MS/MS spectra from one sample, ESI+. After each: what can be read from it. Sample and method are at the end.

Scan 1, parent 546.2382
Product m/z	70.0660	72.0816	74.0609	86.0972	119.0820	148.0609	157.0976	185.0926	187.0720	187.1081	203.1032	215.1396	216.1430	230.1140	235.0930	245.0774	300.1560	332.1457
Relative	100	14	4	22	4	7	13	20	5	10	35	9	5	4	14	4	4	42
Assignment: By mass alone: 157.0976 C7H13N2O2+, 148.0609 C5H10NO4+, 86.0972 C5H12N+. Possible markers: 86.0972 (leucine or isoleucine immonium). Formula: undetermined. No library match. Elutes at 74 s.

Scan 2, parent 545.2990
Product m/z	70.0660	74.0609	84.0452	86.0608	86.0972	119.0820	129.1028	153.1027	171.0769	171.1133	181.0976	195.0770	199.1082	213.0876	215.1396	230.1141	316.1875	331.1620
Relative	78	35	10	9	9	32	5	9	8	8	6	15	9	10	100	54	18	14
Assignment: By mass alone: 171.1133 C8H15N2O2+, 171.0769 C7H11N2O3+, 153.1027 C8H13N2O+, 129.1028 C6H13N2O+, 119.0820 C4H11N2O2+, 86.0972 C5H12N+, 86.0608 C4H8NO+, 84.0452 C4H6NO+. Formula: undetermined. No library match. Elutes at 75 s.

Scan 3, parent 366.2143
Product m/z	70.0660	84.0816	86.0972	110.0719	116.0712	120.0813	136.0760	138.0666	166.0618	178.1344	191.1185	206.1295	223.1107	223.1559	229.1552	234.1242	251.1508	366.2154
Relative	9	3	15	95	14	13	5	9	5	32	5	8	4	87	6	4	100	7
assignment	C4H8N+	-	C5H12N+	C5H8N3+	C5H10NO2+	C8H10N+	C8H10NO+	C6H8N3O+	C7H8N3O2+	C10H16N3+ (C7H12N2O4 lost)	C11H15N2O+ (C6H13N3O3 lost)	C11H16N3O+ (C6H12N2O3 lost)	-	C11H19N4O+ (C6H9NO3 lost)	C11H21N2O3+ (C6H7N3O lost)	-	C12H19N4O2+ (C5H9NO2 lost)	precursor
Assignment: Ion C17H28N5O4+, likely [M+H]+ of C17H27N5O4; structure open. Class: Carboxylic acids and derivatives. (p = 0.99). Elutes at 75 s.
Possible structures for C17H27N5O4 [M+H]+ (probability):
- CCC(C)C(NC(=O)C(N)Cc1cnc[nH]1)C(=O)N1CCCC1C(=O)O 17%
- CC(C)CC(NC(=O)C(N)Cc1cnc[nH]1)C(=O)N1CCCC1C(=O)O 16%
- not listed 67%

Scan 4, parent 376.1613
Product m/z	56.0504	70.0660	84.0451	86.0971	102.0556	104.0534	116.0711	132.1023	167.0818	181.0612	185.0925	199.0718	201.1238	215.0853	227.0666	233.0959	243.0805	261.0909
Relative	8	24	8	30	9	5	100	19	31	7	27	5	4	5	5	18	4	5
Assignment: Ion formula probably C16H26NO9+. This spectrum alone may not be enough to confirm it. (p = 0.58). Elutes at 78 s.

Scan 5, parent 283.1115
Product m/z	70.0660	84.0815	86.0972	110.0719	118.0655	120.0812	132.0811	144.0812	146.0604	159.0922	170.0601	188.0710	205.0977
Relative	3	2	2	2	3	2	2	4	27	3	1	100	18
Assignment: Tentative formulas, best first: C13H19N2O3S+ (score 0.78, explains 91%). The first would be C13H18N2O3S as [M+H]+. Assuming C13H19N2O3S+: assigned ions: 205.0977 C11H13N2O2+, 188.0710 C11H10NO2+, 146.0604 C9H8NO+, 144.0812 C10H10N+. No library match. Elutes at 78 s.

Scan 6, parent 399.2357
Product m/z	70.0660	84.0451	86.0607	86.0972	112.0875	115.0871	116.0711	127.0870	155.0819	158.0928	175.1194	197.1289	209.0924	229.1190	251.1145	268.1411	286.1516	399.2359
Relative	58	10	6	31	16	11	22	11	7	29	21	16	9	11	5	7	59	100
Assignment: Likely magnesium adduct ion: MgC18H35N2O6+. (p = 0.51). Elutes at 79 s.

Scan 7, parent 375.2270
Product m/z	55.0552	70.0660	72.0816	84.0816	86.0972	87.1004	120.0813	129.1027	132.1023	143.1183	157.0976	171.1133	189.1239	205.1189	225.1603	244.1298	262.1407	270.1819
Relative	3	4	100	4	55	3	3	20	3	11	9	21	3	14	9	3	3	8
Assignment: By mass alone: 171.1133 C8H15N2O2+, 157.0976 C7H13N2O2+, 143.1183 C7H15N2O+, 129.1027 C6H13N2O+, 86.0972 C5H12N+. Possible markers: 86.0972 (leucine or isoleucine immonium). Formula: undetermined. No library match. Elutes at 80 s.

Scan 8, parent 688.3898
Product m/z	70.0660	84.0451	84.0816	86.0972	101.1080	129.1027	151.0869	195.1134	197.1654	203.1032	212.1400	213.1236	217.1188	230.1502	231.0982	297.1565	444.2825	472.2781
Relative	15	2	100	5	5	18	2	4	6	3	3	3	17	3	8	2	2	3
assignment	C4H8N+	-	C5H10N+	C5H12N+	C5H13N2+	C6H13N2O+	-	C10H15N2O2+	C11H21N2O+	-	-	-	C9H17N2O4+	-	C9H15N2O5+	-	-	-
Assignment: Ion C30H54N7O11+, likely [M+H]+ of C30H53N7O11; structure open. (p = 0.87). Elutes at 82 s.

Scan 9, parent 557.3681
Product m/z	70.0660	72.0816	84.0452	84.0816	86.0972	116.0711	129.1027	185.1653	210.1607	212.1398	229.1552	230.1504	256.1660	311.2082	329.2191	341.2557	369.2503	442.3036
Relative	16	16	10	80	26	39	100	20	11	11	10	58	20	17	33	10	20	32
assignment	C4H8N+	C4H10N+	C4H6NO+	C5H10N+	C5H12N+	C5H10NO2+	C6H13N2O+	C10H21N2O+	C11H20N3O+	C10H18N3O2+	C11H21N2O3+	C10H20N3O3+	C12H22N3O3+	-	C15H29N4O4+	C17H33N4O3+	C18H33N4O4+ (C8H16N2O3 lost)	C21H40N5O5+ (C5H9NO2 lost)
Assignment: [M+H]+ of C26H48N6O7; a weak lead is CCC(C)C(NC(=O)C(NC(=O)C(CCCCN)NC(=O)C(N)C(C)O)C(C)C)C(=O)N1CCCC1C(=O)O or something close to it. (p = 0.51). Elutes at 83 s.
Possible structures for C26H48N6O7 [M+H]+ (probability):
- CCC(C)C(NC(=O)C(NC(=O)C(CCCCN)NC(=O)C(N)C(C)O)C(C)C)C(=O)N1CCCC1C(=O)O 14%
- not listed 86%

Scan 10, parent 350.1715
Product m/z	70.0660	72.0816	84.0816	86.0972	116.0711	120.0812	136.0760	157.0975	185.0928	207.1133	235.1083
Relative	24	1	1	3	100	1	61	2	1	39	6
assignment	C4H8N+	-	-	-	C5H10NO2+	-	C8H10NO+	-	-	C11H15N2O2+ (C6H9NO3 lost)	C12H15N2O3+ (C5H9NO2 lost)
Assignment: Likely Ala-Tyr-Pro, CC(N)C(=O)NC(Cc1ccc(O)cc1)C(=O)N1CCCC1C(=O)O or a close isomer (C17H23N3O5, [M+H]+). Class: Carboxylic acids and derivatives. (p = 0.72). Elutes at 83 s.
Possible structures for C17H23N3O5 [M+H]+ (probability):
- Ala-Tyr-Pro, CC(N)C(=O)NC(Cc1ccc(O)cc1)C(=O)N1CCCC1C(=O)O 72%
- not listed 28%

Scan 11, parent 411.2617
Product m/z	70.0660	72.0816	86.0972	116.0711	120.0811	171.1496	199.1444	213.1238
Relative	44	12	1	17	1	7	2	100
assignment	C4H8N+	C4H10N+	-	C5H10NO2+	-	C9H19N2O+	-	C10H17N2O3+ (C10H18N2O2 lost)
Assignment: Likely CC(C)C(N)C(=O)NC(C(=O)N1CCCC1C(=O)N1CCCC1C(=O)O)C(C)C or a close isomer (C20H34N4O5, [M+H]+). Class: Polypeptides. (p = 0.76). Elutes at 84 s.
Possible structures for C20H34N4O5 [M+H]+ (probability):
- CC(C)C(N)C(=O)NC(C(=O)N1CCCC1C(=O)N1CCCC1C(=O)O)C(C)C 76%
- not listed 24%

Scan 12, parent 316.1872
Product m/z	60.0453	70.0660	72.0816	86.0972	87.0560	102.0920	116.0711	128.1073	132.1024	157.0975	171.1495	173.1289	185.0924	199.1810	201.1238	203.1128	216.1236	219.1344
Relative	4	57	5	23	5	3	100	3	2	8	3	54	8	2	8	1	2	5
assignment	-	C4H8N+	C4H10N+	C5H12N+	C3H7N2O+	-	C5H10NO2+	-	-	C7H13N2O2+ (C7H13NO3 lost)	-	C8H17N2O2+ (C6H9NO3 lost)	C8H13N2O3+ (C6H13NO2 lost)	-	C9H17N2O3+ (C5H9NO2 lost)	-	-	C9H19N2O4+ (C5H7NO lost)
Assignment: [M+H]+ of C14H25N3O5; a weak lead is Ser-Leu-Pro, CC(C)CC(NC(=O)C(N)CO)C(=O)N1CCCC1C(=O)O or something close to it. Class: Carboxylic acids and derivatives. (p = 0.52). Elutes at 86 s.
Possible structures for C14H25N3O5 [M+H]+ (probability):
- Ser-Ile-Pro, CCC(C)C(NC(=O)C(N)CO)C(=O)N1CCCC1C(=O)O 17%
- Ser-Leu-Pro, CC(C)CC(NC(=O)C(N)CO)C(=O)N1CCCC1C(=O)O 5%
- Ile-Ser-Pro, CCC(C)C(N)C(=O)NC(CO)C(=O)N1CCCC1C(=O)O 5%
- not listed 73%

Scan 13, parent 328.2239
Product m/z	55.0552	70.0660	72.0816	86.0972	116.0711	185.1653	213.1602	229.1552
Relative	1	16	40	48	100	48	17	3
assignment	-	C4H8N+	C4H10N+	C5H12N+	C5H10NO2+	C10H21N2O+ (C6H9NO3 lost)	C11H21N2O2+ (C5H9NO2 lost)	-
Assignment: [M+H]+ of C16H29N3O4; a weak lead is Leu-Val-Pro, CC(C)CC(N)C(=O)NC(C(=O)N1CCCC1C(=O)O)C(C)C or something close to it. Class: Carboxylic acids and derivatives. (p = 0.52). Elutes at 87 s.
Possible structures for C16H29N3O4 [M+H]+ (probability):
- Ile-Val-Pro, CCC(C)C(N)C(=O)NC(C(=O)N1CCCC1C(=O)O)C(C)C 10%
- Val-Ile-Pro, CCC(C)C(NC(=O)C(N)C(C)C)C(=O)N1CCCC1C(=O)O 8%
- Leu-Val-Pro, CC(C)CC(N)C(=O)NC(C(=O)N1CCCC1C(=O)O)C(C)C 6%
- Val-Leu-Pro, CC(C)CC(NC(=O)C(N)C(C)C)C(=O)N1CCCC1C(=O)O 4%
- not listed 72%

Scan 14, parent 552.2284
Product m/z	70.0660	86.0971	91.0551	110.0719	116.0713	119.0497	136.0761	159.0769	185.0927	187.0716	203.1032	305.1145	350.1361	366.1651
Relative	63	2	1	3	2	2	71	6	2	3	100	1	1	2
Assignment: By mass alone: 159.0769 C6H11N2O3+, 136.0761 C8H10NO+. Possible markers: 136.0761 (tyrosine immonium). Formula: undetermined. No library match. Elutes at 88 s.

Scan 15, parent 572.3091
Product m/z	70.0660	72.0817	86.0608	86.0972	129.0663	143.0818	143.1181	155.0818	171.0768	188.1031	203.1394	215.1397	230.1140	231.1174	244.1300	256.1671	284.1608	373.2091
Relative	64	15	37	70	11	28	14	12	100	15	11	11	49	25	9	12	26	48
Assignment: By mass alone: 171.0768 C7H11N2O3+, 155.0818 C7H11N2O2+, 143.1181 C7H15N2O+, 143.0818 C6H11N2O2+, 129.0663 C5H9N2O2+, 86.0972 C5H12N+, 86.0608 C4H8NO+. Possible markers: 86.0972 (leucine or isoleucine immonium). Formula: undetermined. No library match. Elutes at 88 s.

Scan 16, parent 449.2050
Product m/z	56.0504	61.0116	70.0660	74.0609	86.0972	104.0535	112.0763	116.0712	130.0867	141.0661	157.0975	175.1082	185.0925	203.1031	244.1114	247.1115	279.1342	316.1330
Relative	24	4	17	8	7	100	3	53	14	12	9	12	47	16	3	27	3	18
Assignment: By mass alone: 157.0975 C7H13N2O2+, 141.0661 C6H9N2O2+, 130.0867 C6H12NO2+, 116.0712 C5H10NO2+, 86.0972 C5H12N+. Formula: undetermined. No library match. Elutes at 92 s.

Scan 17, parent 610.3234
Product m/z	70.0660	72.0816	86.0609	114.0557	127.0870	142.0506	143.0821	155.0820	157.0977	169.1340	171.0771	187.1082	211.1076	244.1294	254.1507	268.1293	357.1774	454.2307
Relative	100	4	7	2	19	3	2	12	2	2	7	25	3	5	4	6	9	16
assignment	C4H8N+	C4H10N+	C4H8NO+	-	C6H11N2O+	-	-	C7H11N2O2+	-	-	C7H11N2O3+	C8H15N2O3+	-	C10H18N3O4+	-	C12H18N3O4+	C15H25N4O6+	C20H32N5O7+ (C7H12N2O2 lost)
Assignment: Ion formula probably C27H44N7O9+. Class: Polypeptides. (p = 0.72). Elutes at 93 s.

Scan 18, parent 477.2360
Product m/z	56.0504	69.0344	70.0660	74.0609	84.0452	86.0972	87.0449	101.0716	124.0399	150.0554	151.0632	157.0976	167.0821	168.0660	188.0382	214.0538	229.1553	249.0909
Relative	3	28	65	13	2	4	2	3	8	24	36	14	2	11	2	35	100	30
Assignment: By mass alone: 168.0660 C8H10NO3+, 157.0976 C7H13N2O2+, 124.0399 C6H6NO2+. Formula: undetermined. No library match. Elutes at 94 s.

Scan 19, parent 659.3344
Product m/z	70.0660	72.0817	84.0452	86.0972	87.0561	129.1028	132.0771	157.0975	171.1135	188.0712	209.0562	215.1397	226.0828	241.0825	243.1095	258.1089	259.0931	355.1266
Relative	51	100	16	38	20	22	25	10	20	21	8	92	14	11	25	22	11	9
assignment	C4H8N+	C4H10N+	C4H6NO+	C5H12N+	C3H7N2O+	C6H13N2O+	C4H10N3O2+	C7H13N2O2+	C8H15N2O2+	C11H10NO2+	C9H9N2O4+	C10H19N2O3+	C9H12N3O4+	C10H13N2O5+	C9H15N4O4+	C10H16N3O5+	C10H15N2O6+	-
Assignment: Ion formula probably C27H47N8O11+. (p = 0.69). Elutes at 95 s.

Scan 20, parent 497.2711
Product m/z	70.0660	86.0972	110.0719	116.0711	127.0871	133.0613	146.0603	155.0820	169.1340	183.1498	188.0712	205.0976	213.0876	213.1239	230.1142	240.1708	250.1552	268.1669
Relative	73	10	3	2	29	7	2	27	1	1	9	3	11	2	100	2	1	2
assignment	C4H8N+	C5H12N+	-	-	C6H11N2O+	C4H9N2O3+	-	C7H11N2O2+	-	-	C11H10NO2+	-	C9H13N2O4+	-	C9H16N3O4+	-	-	-
Assignment: [M+H]+ of C22H36N6O7; a weak lead is CCC(C)C(NC(=O)C1CCCN1C(=O)CN)C(=O)N1CCCC1C(=O)NC(CC(N)=O)C(=O)O or something close to it. Class: Polypeptides. (p = 0.52). Elutes at 96 s.
Possible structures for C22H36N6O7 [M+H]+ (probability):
- CCC(C)C(NC(=O)C1CCCN1C(=O)CN)C(=O)N1CCCC1C(=O)NC(CC(N)=O)C(=O)O 20%
- CC(C)CC(NC(=O)C1CCCN1C(=O)CN)C(=O)N1CCCC1C(=O)NC(CC(N)=O)C(=O)O (in silico) 6%
- not listed 74%

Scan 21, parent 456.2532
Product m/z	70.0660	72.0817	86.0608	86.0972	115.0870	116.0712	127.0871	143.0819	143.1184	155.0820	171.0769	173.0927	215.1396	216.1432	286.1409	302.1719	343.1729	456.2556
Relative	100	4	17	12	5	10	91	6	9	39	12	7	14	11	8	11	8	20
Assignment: By mass alone: 173.0927 C7H13N2O3+, 171.0769 C7H11N2O3+, 155.0820 C7H11N2O2+, 143.1184 C7H15N2O+, 143.0819 C6H11N2O2+, 127.0871 C6H11N2O+, 116.0712 C5H10NO2+, 86.0972 C5H12N+, 86.0608 C4H8NO+. Formula: undetermined. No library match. Elutes at 96 s.

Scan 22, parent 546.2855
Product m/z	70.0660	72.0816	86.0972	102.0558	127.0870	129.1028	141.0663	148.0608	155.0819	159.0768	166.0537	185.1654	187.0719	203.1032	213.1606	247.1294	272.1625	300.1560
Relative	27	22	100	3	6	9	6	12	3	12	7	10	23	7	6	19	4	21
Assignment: By mass alone: 159.0768 C6H11N2O3+, 148.0608 C5H10NO4+, 141.0663 C6H9N2O2+, 129.1028 C6H13N2O+, 127.0870 C6H11N2O+, 86.0972 C5H12N+. Possible markers: 86.0972 (leucine or isoleucine immonium). Tentative formulas, best first: C25H44N3O8S+ (score 0.24, explains 83%). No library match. Elutes at 96 s.

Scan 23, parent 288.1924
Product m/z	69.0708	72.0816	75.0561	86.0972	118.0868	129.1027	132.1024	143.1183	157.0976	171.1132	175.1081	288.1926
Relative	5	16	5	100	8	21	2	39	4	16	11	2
assignment	C5H9+	C4H10N+	C2H7N2O+	C5H12N+	C5H12NO2+ (C8H14N2O2 lost)	C6H13N2O+ (C7H13NO3 lost)	-	C7H15N2O+ (C6H11NO3 lost)	-	C8H15N2O2+ (C5H11NO2 lost)	C7H15N2O3+ (C6H11NO lost)	precursor
Assignment: [M+H]+ of C13H25N3O4; a weak lead is Ile-Gly-Val, CCC(C)C(N)C(=O)NCC(=O)NC(C(=O)O)C(C)C or something close to it. (p = 0.57). Elutes at 99 s.
Possible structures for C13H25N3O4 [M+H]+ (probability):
- Ile-Gly-Val, CCC(C)C(N)C(=O)NCC(=O)NC(C(=O)O)C(C)C 57%
- Leu-Gly-Val, CC(C)CC(N)C(=O)NCC(=O)NC(C(=O)O)C(C)C 6%
- not listed 37%

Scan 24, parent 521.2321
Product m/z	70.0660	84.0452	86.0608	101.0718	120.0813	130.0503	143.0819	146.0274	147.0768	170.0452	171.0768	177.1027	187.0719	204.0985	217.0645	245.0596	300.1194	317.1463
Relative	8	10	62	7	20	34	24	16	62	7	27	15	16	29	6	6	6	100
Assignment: By mass alone: 171.0768 C7H11N2O3+, 170.0452 C7H8NO4+, 147.0768 C5H11N2O3+, 143.0819 C6H11N2O2+, 130.0503 C5H8NO3+, 120.0813 C8H10N+, 101.0718 C4H9N2O+, 86.0608 C4H8NO+, 84.0452 C4H6NO+. Possible markers: 120.0813 (phenylalanine immonium). Formula: undetermined. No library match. Elutes at 100 s.

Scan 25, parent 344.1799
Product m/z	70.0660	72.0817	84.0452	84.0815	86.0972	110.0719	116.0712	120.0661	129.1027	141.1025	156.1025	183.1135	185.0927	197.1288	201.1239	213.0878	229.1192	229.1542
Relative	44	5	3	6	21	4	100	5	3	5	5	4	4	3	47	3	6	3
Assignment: By mass alone: 156.1025 C8H14NO2+, 120.0661 C4H10NO3+, 116.0712 C5H10NO2+, 86.0972 C5H12N+, 84.0815 C5H10N+. Possible markers: 86.0972 (leucine or isoleucine immonium). Formula: undetermined. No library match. Elutes at 101 s.

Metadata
Sample origin: Bacteroides vulgatus
Instrument: Q Exactive
Study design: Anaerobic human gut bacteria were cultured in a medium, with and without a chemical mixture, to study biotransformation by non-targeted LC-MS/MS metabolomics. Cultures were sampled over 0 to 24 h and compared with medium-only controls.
Sample: strain: ATCC 8482; treatment: chemical mixture added; time: 18 h; extract: methanol-water 1:1; method: C18 reverse phase, positive ESI, Q Exactive
Dataset: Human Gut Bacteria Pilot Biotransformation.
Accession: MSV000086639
